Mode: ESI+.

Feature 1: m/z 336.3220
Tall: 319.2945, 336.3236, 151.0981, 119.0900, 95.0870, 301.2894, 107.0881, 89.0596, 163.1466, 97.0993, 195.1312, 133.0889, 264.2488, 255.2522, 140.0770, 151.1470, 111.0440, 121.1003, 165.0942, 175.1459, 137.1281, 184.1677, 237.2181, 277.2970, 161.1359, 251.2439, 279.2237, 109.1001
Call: Precursor loses NH3 to 319.2945. Small ions: 89.0596 C4H9O2+. Often a marker: 89.0596 (polyethylene glycol unit); isomers are possible. Retention time: 7.0 min.

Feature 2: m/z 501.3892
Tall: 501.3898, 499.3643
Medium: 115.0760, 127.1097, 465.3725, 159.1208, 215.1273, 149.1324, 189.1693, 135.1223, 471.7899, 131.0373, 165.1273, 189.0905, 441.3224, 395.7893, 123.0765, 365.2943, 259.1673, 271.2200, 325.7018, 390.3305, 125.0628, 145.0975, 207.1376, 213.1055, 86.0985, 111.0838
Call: Small ions: 149.1324 C11H17+, 115.0760 C6H11O2+. Retention time: 7.1 min.

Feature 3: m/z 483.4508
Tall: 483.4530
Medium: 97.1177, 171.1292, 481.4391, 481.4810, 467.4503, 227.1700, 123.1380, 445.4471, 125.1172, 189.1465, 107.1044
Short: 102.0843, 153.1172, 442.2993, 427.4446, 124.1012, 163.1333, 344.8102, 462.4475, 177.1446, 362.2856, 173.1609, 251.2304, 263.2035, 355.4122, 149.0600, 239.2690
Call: Small ions: 163.1333 C8H19O3+. Retention time: 8.1 min.

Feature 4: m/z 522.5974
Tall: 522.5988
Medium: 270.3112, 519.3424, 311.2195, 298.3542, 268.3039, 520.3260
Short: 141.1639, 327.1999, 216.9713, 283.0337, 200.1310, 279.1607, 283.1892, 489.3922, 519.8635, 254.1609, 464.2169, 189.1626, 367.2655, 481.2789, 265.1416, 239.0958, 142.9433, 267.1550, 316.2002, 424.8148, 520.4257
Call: Ion formula probably C36H76N+. Retention time: 9.4 min.

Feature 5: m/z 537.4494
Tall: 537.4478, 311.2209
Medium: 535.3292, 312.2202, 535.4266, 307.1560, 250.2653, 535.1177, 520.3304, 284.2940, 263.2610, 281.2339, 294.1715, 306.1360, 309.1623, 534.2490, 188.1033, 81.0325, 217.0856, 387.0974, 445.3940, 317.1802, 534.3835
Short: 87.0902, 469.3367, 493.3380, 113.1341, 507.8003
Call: Not annotated. Retention time: 9.6 min.

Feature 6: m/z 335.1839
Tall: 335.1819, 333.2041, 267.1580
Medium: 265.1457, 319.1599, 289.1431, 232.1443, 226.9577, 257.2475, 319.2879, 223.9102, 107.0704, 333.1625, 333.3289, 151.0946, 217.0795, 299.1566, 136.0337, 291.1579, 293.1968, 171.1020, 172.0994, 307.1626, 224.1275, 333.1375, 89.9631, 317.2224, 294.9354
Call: Precursor loses C2H6O to 289.1431. Small ions: 171.1020 C9H15O3+, 107.0704 C4H11O3+. Retention time: 9.8 min.

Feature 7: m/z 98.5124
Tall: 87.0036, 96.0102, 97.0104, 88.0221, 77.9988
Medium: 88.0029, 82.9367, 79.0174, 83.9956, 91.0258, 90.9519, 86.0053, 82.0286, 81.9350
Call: Unassigned. Retention time: 10.0 min.

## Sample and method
Listed for the study as a whole: Homo sapiens, environmental samples
Acquired on: maXis
Preparation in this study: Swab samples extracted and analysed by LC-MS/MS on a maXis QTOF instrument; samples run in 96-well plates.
Material: house floor surface
Data set: Amazon skin and environmental samples
Tags: Amazon, skin, environment
